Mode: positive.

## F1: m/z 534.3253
(104.105, 240) (110.076, 66) (126.004, 79) (126.025, 194) (148.006, 91) (184.075, 999) (211.142, 75) (215.147, 68) (309.261, 60)(C23H33+) (320.246, 61)(C16H34NO5+) (337.253, 112) (355.271, 90) (356.265, 61) (464.272, 75)(C22H43NO7P+ (loss of C4H6O))
Ion formula probably C26H49NO8P+. A better scan would help confirm this. Eluted at 5.6 min.

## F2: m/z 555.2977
(98.984, 168)(H4O4P+) (109.032, 57) (155.013, 999) (156.014, 54) (185.169, 50) (239.242, 47) (313.275, 183)(C19H37O3+)
Likely the lipid LPI 16:0 (C25H49O12P, [M+H-H2O]+). Eluted at 6.4 min.

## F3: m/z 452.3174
(84.081, 164)(C5H10N+) (95.083, 115) (98.986, 122) (104.110, 99) (105.071, 67)(C8H9+) (125.006, 56) (155.010, 118)(C3H8O5P+) (184.089, 58) (257.271, 58) (280.301, 999)(C19H38N+) (281.306, 172) (298.311, 170)(C19H40NO+) (299.319, 82) (378.298, 67)
Likely formula C22H46NO6P ([M+H]+, ion C22H47NO6P+). A better scan would help confirm this. Eluted at 7.0 min.

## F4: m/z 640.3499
(86.099, 65) (95.084, 105)(C7H11+) (97.098, 58) (127.044, 77) (150.007, 62) (184.065, 57) (220.038, 126) (273.032, 59) (286.076, 69) (286.989, 91) (313.282, 58) (337.242, 91) (337.275, 999)(C21H37O3+) (338.282, 143)
Ion formula probably C29H55NO12P+. A better scan would help confirm this. Eluted at 6.1 min.
Structure candidates for C29H54NO12P [M+H]+, most likely first: CCCCCC=CCC=CCCCCCCCC(=O)OCC(O)COP(=O)(O)OCCNCC1(O)OCC(O)C(O)C1O, p=10% | Hexosyl LPE 18:2, CCCCCC=CCC=CCCCCCCCC(=O)OC(CO)COP(=O)(O)OCCNC1OC(CO)C(O)C(O)C1O, p=9% | CCCCCC=CCC=CCCCCCCCC(=O)OC(CO)COP(=O)(O)OCCNCC1(O)OCC(O)C(O)C1O, p=3% | not listed, p=78%

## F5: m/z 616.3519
(122.058, 45) (140.072, 139)(C7H10NO2+) (152.071, 91)(C8H10NO2+) (170.083, 58) (188.092, 504)(C8H14NO4+) (189.094, 68) (220.036, 120)(C7H11NO5P+) (235.002, 74) (294.072, 58)(C10H17NO7P+) (313.278, 999) (314.281, 93) (437.208, 163) (532.304, 165)(C26H47NO8P+ (loss of CH8O4)) (533.315, 61)(C23H50O11P+ (loss of C4H5NO))
Likely formula C27H54NO12P ([M+H]+, ion C27H55NO12P+). Likely class: Glycerophospholipids. Eluted at 6.4 min.
Structure candidates for C27H54NO12P [M+H]+, most likely first: CCCCCCCCCCCCCCCC(=O)OCC(O)COP(=O)(O)OCCNCC1(O)OCC(O)C(O)C1O, p=41% | CCCCCCCCCCCCCCCC(=O)OC(CO)COP(=O)(O)OCCNCC1(O)OCC(O)C(O)C1O, p=13% | not listed, p=46%

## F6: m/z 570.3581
(86.063, 44) (86.098, 49)(C5H12N+) (104.107, 189)(C5H14NO+) (122.060, 61)(C7H8NO+) (136.933, 56) (140.069, 161) (155.006, 60) (158.077, 116) (173.019, 50)(C3H10O6P+) (173.166, 78) (184.075, 999) (313.273, 269)(C19H37O3+) (314.286, 52)(C22H36N+) (475.213, 84)
Tentatively the lipid LPC 22:5 (C30H52NO7P, [M+H]+). Eluted at 6.6 min.

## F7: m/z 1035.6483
(104.107, 60)(C5H14NO+) (184.073, 95)(C5H15NO4P+) (410.272, 76) (411.274, 47) (518.330, 999) (519.327, 256) (520.321, 45) (540.314, 83) (1035.653, 161)(C52H97N2O14P2+ (precursor))
Ion formula probably C52H97N2O14P2+. Likely class: Glycerophospholipids. Eluted at 6.2 min.

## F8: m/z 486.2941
(95.086, 105)(C7H11+) (97.099, 67)(C7H13+) (98.985, 370) (104.107, 176)(C5H14NO+) (105.112, 121) (109.105, 93) (125.002, 102) (155.010, 328) (166.063, 48) (173.026, 124) (184.075, 254) (185.075, 69) (313.275, 999)(C19H37O3+) (314.282, 242)
Likely formula C23H46NO6P ([M+Na]+, ion C23H46NNaO6P+). A better scan would help confirm this. Eluted at 7.0 min.

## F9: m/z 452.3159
(83.084, 52)(C6H11+) (86.098, 52)(C5H12N+) (95.088, 63) (104.105, 76) (155.014, 171) (184.075, 112) (193.154, 48) (280.300, 999)(C19H38N+) (281.268, 67) (281.307, 274) (298.315, 179) (313.280, 158) (339.194, 56)(C15H32O6P+) (378.278, 53)(C19H41NO4P+ (loss of C3H6O2))
Likely the lipid LPE O-17:1 (C22H46NO6P, [M+H]+). Eluted at 7.0 min.

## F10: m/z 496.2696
(126.019, 999)(C5H4NO3+) (133.100, 179)(C10H13+) (135.115, 180) (145.100, 210)(C11H13+) (147.115, 188) (159.112, 239) (161.133, 190)(C12H17+) (163.108, 178) (185.128, 194) (199.144, 247) (208.060, 254)(C10H10NO4+) (213.159, 217) (335.233, 217) (353.246, 213)(C24H33O2+)
Likely formula C26H41NO6S ([M+H]+, ion C26H42NO6S+). Likely class: Steroids and steroid derivatives. Eluted at 4.4 min.

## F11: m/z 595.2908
(104.107, 180) (146.984, 76)(C4H4O4P+) (176.992, 235)(C3H7NaO5P+) (203.046, 82) (265.007, 372) (283.020, 999) (284.025, 79) (313.275, 791)(C19H37O3+) (314.280, 213) (415.227, 370) (416.242, 92) (433.228, 134) (577.271, 95)(C25H47NaO11P+ (loss of H2O)) (595.294, 163)
Likely the lipid LPI 16:0 (C25H49O12P, [M+Na]+). Eluted at 6.5 min.

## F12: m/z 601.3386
(98.984, 53)(H4O4P+) (155.011, 183) (341.307, 999)(C21H41O3+) (342.310, 291)
Likely the lipid LPI 18:0 (C27H53O12P, [M+H]+). Eluted at 7.1 min.

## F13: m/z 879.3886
(145.029, 198)(C9H5O2+) (177.032, 142) (177.057, 999) (178.060, 200) (265.156, 227) (291.133, 163) (325.111, 298) (412.291, 133) (439.196, 635) (440.193, 146) (615.243, 246) (703.339, 605) (704.341, 231) (879.392, 210)
Likely formula C48H54N4O12 ([M+H]+, ion C48H55N4O12+). A better scan would help confirm this. Eluted at 5.0 min.

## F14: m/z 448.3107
(133.103, 312)(C10H13+) (158.082, 340)(C7H12NO3+) (159.117, 335)(C12H15+) (197.136, 284) (199.149, 619)(C15H19+) (209.134, 751)(C16H17+) (211.153, 360) (213.166, 554) (225.165, 303)(C17H21+) (227.144, 872)(C16H19O+) (227.182, 448)(C17H23+) (319.245, 557) (337.256, 999)(C24H33O+) (412.288, 455)(C26H38NO3+ (loss of 2 H2O))
[M+H-H2O]+ of C26H43NO6; best candidate, uncertain: glycocholic acid, CC(CCC(=O)NCC(=O)O)C1CCC2C3C(O)CC4CC(O)CCC4(C)C3CC(O)C12C. Likely class: Steroids and steroid derivatives. A better scan would help confirm this. Eluted at 4.9 min.
Structure candidates for C26H43NO6 [M+H-H2O]+, most likely first: glycocholic acid, CC(CCC(=O)NCC(=O)O)C1CCC2C3C(O)CC4CC(O)CCC4(C)C3CC(O)C12C, p=65% | CC(CCC(=O)NCC(=O)O)C1CCC2C3(O)CCC4CC(O)CCC4(C)C3CC(O)C12C, p=3% | not listed, p=32%

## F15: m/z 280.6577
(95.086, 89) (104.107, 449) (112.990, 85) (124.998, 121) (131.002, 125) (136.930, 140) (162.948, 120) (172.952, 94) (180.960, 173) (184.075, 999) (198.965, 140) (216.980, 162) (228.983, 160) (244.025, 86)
Likely inorganic or metal-containing ion. A better scan would help confirm this. Eluted at 6.8 min.

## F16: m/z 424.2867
(98.984, 47)(H4O4P+) (252.271, 999)(C17H34N+) (253.275, 201) (270.280, 227)(C17H36NO+) (350.251, 74) (424.282, 45)(C20H43NO6P+ (precursor))
Likely the lipid LPE O-15:1 (C20H42NO6P, [M+H]+). A better scan would help confirm this. Eluted at 6.5 min.

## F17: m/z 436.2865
(84.078, 84) (95.087, 80)(C7H11+) (109.100, 256)(C8H13+) (123.106, 53) (155.009, 84)(C3H8O5P+) (184.077, 66)(C12H10NO+) (254.196, 54) (264.233, 60)(C17H30NO+) (264.270, 999)(C18H34N+) (265.268, 156) (282.281, 291)(C18H36NO+) (283.287, 64) (284.286, 67) (418.282, 56)
Ion formula probably C21H43NO6P+. Eluted at 6.3 min.

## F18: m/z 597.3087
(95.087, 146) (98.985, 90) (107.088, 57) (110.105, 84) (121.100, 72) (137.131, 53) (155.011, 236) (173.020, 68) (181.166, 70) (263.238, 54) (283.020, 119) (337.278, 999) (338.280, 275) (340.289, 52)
Ion formula probably C27H50O12P+. A better scan would help confirm this. Eluted at 6.3 min.

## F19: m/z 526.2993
(86.097, 59)(C5H12N+) (95.084, 52)(C7H11+) (104.109, 158) (124.998, 60) (181.026, 40)(C5H10O5P+) (184.073, 999)(C5H15NO4P+) (185.079, 539)(C9H13O4+) (186.079, 632) (187.081, 161) (335.166, 78) (385.273, 126)(C25H37O3+) (445.228, 41) (502.322, 41)
Ion formula probably C27H45NO7P+. A better scan would help confirm this. Eluted at 6.3 min.

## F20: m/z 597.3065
(91.057, 83) (95.085, 152)(C7H11+) (104.108, 187) (107.086, 167)(C8H11+) (110.073, 107) (123.118, 125)(C9H15+) (147.982, 67) (184.073, 69) (210.090, 70) (223.117, 73)(C9H19O6+) (336.264, 70) (337.274, 999)(C21H37O3+) (338.278, 364) (359.147, 69)(C13H28O9P+)
Tentatively the lipid LPI 18:2 (C27H49O12P, [M+H]+). Eluted at 6.1 min.

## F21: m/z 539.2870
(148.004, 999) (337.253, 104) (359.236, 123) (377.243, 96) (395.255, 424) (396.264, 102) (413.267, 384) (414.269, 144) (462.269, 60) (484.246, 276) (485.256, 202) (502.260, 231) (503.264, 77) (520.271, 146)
Likely Taurocholic acid, CC(CCC(=O)NCCS(=O)(=O)O)C1CCC2C3C(O)CC4CC(O)CCC4(C)C3CC(O)C12C or a close isomer (C26H45NO7S, [M+Na]+). Likely class: Steroids and steroid derivatives. What was isolated is the M+1 isotope of that ion. Eluted at 4.6 min.

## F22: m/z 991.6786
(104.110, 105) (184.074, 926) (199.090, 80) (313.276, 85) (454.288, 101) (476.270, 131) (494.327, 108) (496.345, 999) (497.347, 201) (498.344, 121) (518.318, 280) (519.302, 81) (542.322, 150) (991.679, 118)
The ion is C48H101N2O14P2+. A better scan would help confirm this. Eluted at 6.6 min.

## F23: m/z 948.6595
(412.288, 177) (413.292, 47) (430.298, 298) (431.303, 86) (448.310, 272)(C26H42NO5+) (449.313, 75) (466.320, 999) (467.324, 278) (468.327, 48) (483.349, 62) (488.303, 110) (931.636, 68)(C52H87N2O12+ (loss of NH3))
Likely glycocholic acid, CC(CCC(=O)NCC(=O)O)C1CCC2C3C(O)CC4CC(O)CCC4(C)C3CC(O)C12C (C26H43NO6, [2M+NH4]+). Likely class: Steroids and steroid derivatives. This ion alone may not settle the call. Eluted at 4.9 min.

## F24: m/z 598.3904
(104.106, 58)(C5H14NO+) (109.031, 51) (155.014, 225) (173.022, 43) (184.073, 151)(C5H15NO4P+) (261.041, 70) (341.306, 999)(C21H41O3+) (342.307, 174)
Tentatively the lipid LPC 24:5 (C32H56NO7P, [M+H]+). A better scan would help confirm this. Eluted at 7.1 min.

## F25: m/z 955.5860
(104.105, 46) (184.076, 104)(C12H10NO+) (216.063, 55) (306.284, 42) (337.277, 421) (338.277, 95) (460.288, 171) (461.287, 59) (478.298, 999) (479.301, 302) (480.306, 69) (480.348, 173) (481.350, 45) (482.330, 270)
Ion formula probably C46H89N2O14P2+. Likely class: Glycerophospholipids. Eluted at 6.4 min.

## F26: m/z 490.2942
(86.096, 87)(C5H12N+) (104.107, 450)(C5H14NO+) (105.112, 41) (146.983, 299) (176.993, 49) (184.075, 272) (285.245, 303) (286.249, 99) (387.197, 86) (431.222, 999)(C19H37NaO7P+ (loss of C3H9N)) (432.224, 183) (471.191, 47) (490.293, 61)(C22H46NNaO7P+ (precursor))
Likely the lipid LPC 14:0 (C22H46NO7P, [M+Na]+). A better scan would help confirm this. Eluted at 6.1 min.

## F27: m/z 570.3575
(86.099, 52) (104.108, 699)(C5H14NO+) (107.084, 44) (146.983, 487) (184.073, 98) (234.052, 43) (240.015, 47) (365.309, 235) (443.254, 45) (467.258, 55)(C23H41NaO6P+) (511.284, 999)(C25H45NaO7P+ (loss of C3H9N)) (512.288, 258) (513.293, 44) (570.354, 171)(C28H54NNaO7P+ (precursor))
Tentatively the lipid LPC 20:2 (C28H54NO7P, [M+Na]+). Eluted at 7.0 min.

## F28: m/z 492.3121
(104.108, 336)(C5H14NO+) (124.995, 103) (125.997, 49) (129.104, 47) (163.146, 51) (177.158, 41) (184.074, 999) (185.078, 77) (285.248, 110) (309.243, 83)(C19H33O3+) (336.260, 49) (437.201, 50)
Tentatively the lipid LPC 16:2 (C24H46NO7P, [M+H]+). A better scan would help confirm this. Eluted at 6.0 min.

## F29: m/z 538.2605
(120.082, 150)(C8H10N+) (129.104, 46) (148.000, 112)(C2H7KNO4+) (255.206, 49) (266.163, 49) (316.172, 44) (413.262, 66) (484.318, 48) (486.282, 49) (502.226, 94) (503.257, 66) (520.248, 168)(C26H43KNO5S+ (loss of H2O)) (536.246, 46) (538.257, 999)(C26H45KNO6S+ (precursor))
Ion formula probably C26H45KNO6S+. This ion alone may not settle the call. Eluted at 5.0 min.

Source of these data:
Species: Mus musculus
MS platform: maXis
Study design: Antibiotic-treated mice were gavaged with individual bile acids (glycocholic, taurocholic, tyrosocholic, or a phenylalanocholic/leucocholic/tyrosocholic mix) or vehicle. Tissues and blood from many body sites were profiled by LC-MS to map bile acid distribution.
This injection: material: stomach; treatment: gavage of Glycocholic acid; health: healthy; extract: methanol-water (7:3); method: C18 reverse phase, ESI positive, maXis Impact HD; background: antibiotic treated (ampicillin, vancomycin, neomycin, metronidazole)
Data set: Antibiotic Mice All Tissue
